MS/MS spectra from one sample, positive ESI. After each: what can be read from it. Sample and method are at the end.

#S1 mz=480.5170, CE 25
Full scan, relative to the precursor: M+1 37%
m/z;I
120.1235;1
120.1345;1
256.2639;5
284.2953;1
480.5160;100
Composition C32H66NO+; not identified further. A better scan would help confirm this. tR 12.1 min.

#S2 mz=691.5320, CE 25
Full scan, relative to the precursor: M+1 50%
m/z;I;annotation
172.8752;1;
172.8920;1;
283.9633;1;
341.3076;3;C21H41O3+
351.2314;5;C22H32NaO2+
385.2762;1;C25H37O3+
393.3257;1;
407.2580;2;C25H36NaO3+
438.1880;1;
691.5308;100;C43H72NaO5+ precursor
Best ion formula, uncertain: C43H72NaO5+. tR 12.1 min.

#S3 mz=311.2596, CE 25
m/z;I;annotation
81.0707;49;C6H9+
83.0863;21;C6H11+
93.0706;24;C7H9+
95.0864;63;C7H11+
97.1020;21;C7H13+
107.0865;29;C8H11+
109.1017;47;C8H13+
121.1014;36;C9H13+ (C10H22O3 lost)
123.1173;28;C9H15+ (C10H20O3 lost)
133.1016;20;C10H13+ (C9H22O3 lost)
135.1170;42;C10H15+ (C9H20O3 lost)
139.0757;21;C8H11O2+ (C11H24O lost)
141.1280;32;C9H17O+ (C10H18O2 lost)
142.9388;35;
164.9213;100;
233.2263;25;
247.2073;25;C17H27O+ (C2H8O2 lost)
261.2212;26;
275.2024;89;
279.2330;62;C18H31O2+ (CH4O lost)
293.2121;96;
311.2577;35;C19H35O3+ precursor
Best ion formula, uncertain: C19H35O3+. The call may need more than this one scan. The spectrum may be mixed. tR 12.1 min.

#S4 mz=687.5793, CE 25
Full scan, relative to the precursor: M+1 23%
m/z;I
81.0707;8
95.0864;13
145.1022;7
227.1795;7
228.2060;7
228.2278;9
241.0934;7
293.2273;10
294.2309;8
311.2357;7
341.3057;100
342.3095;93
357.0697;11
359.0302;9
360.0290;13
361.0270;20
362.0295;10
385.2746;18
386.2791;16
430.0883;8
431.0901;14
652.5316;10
Composition C43H76NO5+; not identified further. The selected precursor is its M+1 isotope peak. tR 12.1 min.

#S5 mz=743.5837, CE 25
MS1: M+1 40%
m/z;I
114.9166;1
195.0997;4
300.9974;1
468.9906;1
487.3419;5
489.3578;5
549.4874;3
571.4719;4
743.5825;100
Best ion formula, uncertain: C44H80NaO7+. tR 12.1 min.

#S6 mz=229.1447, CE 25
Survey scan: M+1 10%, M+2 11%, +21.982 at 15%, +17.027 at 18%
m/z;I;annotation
81.0707;14;C6H9+ (C6H12O4 lost)
83.0861;7;C6H11+ (C6H10O4 lost)
90.9776;9;
91.0548;6;C7H7+ (C5H14O4 lost)
95.0863;12;C7H11+ (C5H10O4 lost)
109.0656;11;C7H9O+ (C5H12O3 lost)
109.1021;100;C8H13+ (C4H8O4 lost)
119.0862;12;C9H11+ (C3H10O4 lost)
123.0808;19;C8H11O+ (C4H10O3 lost)
127.0761;6;C7H11O2+ (C5H10O2 lost)
133.1021;6;C10H13+ (C2H8O4 lost)
137.0603;18;
137.0966;13;C9H13O+ (C3H8O3 lost)
147.1176;9;C11H15+ (CH6O4 lost)
151.0762;17;C9H11O2+ (C3H10O2 lost)
155.1074;18;C9H15O2+ (C3H6O2 lost)
169.0865;14;C9H13O3+ (C3H8O lost)
173.0813;7;C8H13O4+ (C4H8 lost)
173.1182;40;C9H17O3+ (C3H4O lost)
187.0971;13;C9H15O4+ (C3H6 lost)
187.1343;6;C10H19O3+ (C2H2O lost)
229.1441;95;C12H21O4+ precursor
C12H21O4+; most likely C12H20O4 as [M+H]+. No structure assigned. tR 12.1 min.

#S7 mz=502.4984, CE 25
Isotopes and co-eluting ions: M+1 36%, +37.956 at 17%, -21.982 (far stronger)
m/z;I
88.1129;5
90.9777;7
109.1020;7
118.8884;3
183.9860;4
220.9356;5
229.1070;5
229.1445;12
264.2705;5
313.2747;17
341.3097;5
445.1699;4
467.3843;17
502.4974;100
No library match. No formula scored well. Small ions: 109.1020 C8H13+, 88.1129 C5H14N+. tR 12.1 min.

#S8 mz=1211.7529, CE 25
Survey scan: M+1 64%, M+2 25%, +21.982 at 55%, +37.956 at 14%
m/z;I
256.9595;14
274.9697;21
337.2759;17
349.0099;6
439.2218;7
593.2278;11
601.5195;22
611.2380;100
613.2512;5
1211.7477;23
Best ion formula, uncertain: C63H114NaO16P2+. This ion alone may not settle the call. Some main peaks are unassigned, so the spectrum may be mixed. tR 12.1 min.

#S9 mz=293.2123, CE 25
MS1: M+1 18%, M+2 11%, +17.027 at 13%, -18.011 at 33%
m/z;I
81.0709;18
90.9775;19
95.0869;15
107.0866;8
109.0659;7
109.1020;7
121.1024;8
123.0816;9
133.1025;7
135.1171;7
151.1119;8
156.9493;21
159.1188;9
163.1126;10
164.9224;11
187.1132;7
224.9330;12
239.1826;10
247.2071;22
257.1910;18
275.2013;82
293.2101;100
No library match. No formula scored well. Neutral losses: 2 H2O to 257.1910, CH2O2 to 247.2071. Small ions: 159.1188 C12H15+, 133.1025 C10H13+, 123.0816 C8H11O+, 121.1024 C9H13+, 109.1020 C8H13+, 109.0659 C7H9O+, 107.0866 C8H11+, 95.0869 C7H11+, 81.0709 C6H9+. tR 12.2 min.

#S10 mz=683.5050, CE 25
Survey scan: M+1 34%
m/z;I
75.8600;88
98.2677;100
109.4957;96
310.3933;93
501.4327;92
Composition C41H72KO5+; not identified further. This ion alone may not settle the call. Some main peaks are unassigned, so the spectrum may be mixed. tR 12.2 min.

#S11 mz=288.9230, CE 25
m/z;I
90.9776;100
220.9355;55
Reads as inorganic or metal-containing ion. tR 12.2 min.

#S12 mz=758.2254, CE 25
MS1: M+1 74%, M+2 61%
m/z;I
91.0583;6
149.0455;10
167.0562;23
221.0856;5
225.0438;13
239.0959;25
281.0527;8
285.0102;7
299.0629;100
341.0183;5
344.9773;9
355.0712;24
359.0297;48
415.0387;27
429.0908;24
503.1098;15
Reads as siloxane background ion. tR 12.2 min.

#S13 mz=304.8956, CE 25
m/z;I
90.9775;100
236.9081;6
Reads as inorganic or metal-containing ion. A better scan would help confirm this. tR 12.2 min.

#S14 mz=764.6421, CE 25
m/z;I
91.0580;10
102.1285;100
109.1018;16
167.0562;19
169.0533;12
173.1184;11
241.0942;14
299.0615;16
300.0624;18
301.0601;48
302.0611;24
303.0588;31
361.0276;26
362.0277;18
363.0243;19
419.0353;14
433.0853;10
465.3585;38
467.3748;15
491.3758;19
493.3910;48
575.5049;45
Best ion formula, uncertain: C46H86NO7+. The spectrum may be mixed. tR 12.2 min.

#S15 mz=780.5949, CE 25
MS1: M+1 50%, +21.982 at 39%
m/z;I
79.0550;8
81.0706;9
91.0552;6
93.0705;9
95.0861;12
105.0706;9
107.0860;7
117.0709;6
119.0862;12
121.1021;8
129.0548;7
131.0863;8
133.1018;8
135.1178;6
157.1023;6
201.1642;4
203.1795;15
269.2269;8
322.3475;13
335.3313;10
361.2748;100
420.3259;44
Composition C45H83NO7P+; not identified further. tR 12.3 min.

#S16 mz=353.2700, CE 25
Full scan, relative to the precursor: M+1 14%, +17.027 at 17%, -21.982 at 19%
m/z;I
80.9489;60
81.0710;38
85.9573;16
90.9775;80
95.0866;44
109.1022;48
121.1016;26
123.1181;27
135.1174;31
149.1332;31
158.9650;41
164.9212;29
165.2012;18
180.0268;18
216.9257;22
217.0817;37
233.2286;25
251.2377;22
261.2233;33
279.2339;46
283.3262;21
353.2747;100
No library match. No formula scored well. Small ions: 149.1332 C11H17+, 135.1174 C10H15+, 123.1181 C9H15+, 121.1016 C9H13+, 109.1022 C8H13+, 95.0866 C7H11+, 81.0710 C6H9+. tR 12.3 min.

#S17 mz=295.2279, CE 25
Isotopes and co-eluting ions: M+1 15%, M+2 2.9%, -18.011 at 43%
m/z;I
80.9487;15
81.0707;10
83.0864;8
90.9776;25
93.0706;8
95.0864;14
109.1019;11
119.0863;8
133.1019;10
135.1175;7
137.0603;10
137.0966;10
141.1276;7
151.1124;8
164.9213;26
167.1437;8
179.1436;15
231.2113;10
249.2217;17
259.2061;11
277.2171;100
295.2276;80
Composition C18H31O3+; not identified further. tR 12.3 min.

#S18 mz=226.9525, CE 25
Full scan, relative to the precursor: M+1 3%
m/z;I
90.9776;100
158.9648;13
Probably not a sample metabolite as such: salt cluster ion, C3HO4F3Na3+. tR 12.3 min.

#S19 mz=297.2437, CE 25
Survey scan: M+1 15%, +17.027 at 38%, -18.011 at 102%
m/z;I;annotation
81.0708;26;C6H9+
82.9458;9;
83.0865;10;C6H11+
90.9779;13;
93.0711;11;C7H9+
95.0864;33;C7H11+
97.1019;9;C7H13+
107.0866;11;C8H11+ (C10H22O3 lost)
109.1023;21;C8H13+ (C10H20O3 lost)
121.1020;25;C9H13+ (C9H20O3 lost)
123.1179;12;C9H15+ (C9H18O3 lost)
135.1181;16;C10H15+ (C8H18O3 lost)
141.1283;15;C9H17O+ (C9H16O2 lost)
155.1443;13;C10H19O+ (C8H14O2 lost)
183.1395;12;C11H19O2+ (C7H14O lost)
233.2279;9;C17H29+ (CH2O2 + H2O lost)
243.2115;23;
251.2378;11;
256.2657;17;
261.2223;27;
279.2326;100;
297.2459;17;C18H33O3+ precursor
Composition C18H33O3+; not identified further. tR 12.3 min.

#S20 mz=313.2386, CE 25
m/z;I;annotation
81.0707;44;C6H9+
83.0864;37;C6H11+
85.1021;18;C6H13+
90.9777;38;
95.0863;51;C7H11+
97.1020;36;C7H13+
109.1021;47;C8H13+
111.1175;15;C8H15+
121.1019;12;C9H13+ (C9H20O4 lost)
123.1173;35;C9H15+ (C9H18O4 lost)
135.1174;20;C10H15+ (C8H18O4 lost)
137.1328;12;C10H17+ (C8H16O4 lost)
147.1176;13;C11H15+ (C7H18O4 lost)
149.1333;15;C11H17+ (C7H16O4 lost)
217.1956;21;
225.2233;12;C15H29O+ (C3H4O3 lost)
235.2059;23;
245.2269;17;
253.2173;18;C16H29O2+ (C2H4O2 lost)
271.2271;100;
277.2178;28;C18H29O2+ (2 H2O lost)
295.2281;35;C18H31O3+ (H2O lost)
Composition C18H33O4+; not identified further. The spectrum may be mixed. tR 12.3 min.

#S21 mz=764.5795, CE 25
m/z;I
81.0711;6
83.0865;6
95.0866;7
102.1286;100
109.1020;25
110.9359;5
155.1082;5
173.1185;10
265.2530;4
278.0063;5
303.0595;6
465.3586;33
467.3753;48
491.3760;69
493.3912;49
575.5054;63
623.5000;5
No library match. No formula scored well. Small ions: 173.1185 C9H17O3+, 109.1020 C8H13+, 102.1286 C6H16N+, 95.0866 C7H11+, 83.0865 C6H11+, 81.0711 C6H9+. The spectrum may be mixed. tR 12.3 min.

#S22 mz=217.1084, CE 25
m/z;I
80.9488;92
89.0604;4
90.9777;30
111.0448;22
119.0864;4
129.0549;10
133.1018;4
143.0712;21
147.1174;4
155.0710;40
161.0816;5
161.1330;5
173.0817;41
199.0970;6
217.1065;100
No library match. No formula scored well. Small ions: 143.0712 C7H11O3+, 111.0448 C6H7O2+. The spectrum may be mixed. tR 12.3 min.

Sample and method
Source: Mus musculus
Acquired on: Thermo Q Exactive Plus Orbitrap
Material: liver
Genotype: LBP overexpression knock-in (LBP KI/KI)
Method: positive mode, reversed phase C18
Time: 16 weeks
Treatment: high-fat diet
Sample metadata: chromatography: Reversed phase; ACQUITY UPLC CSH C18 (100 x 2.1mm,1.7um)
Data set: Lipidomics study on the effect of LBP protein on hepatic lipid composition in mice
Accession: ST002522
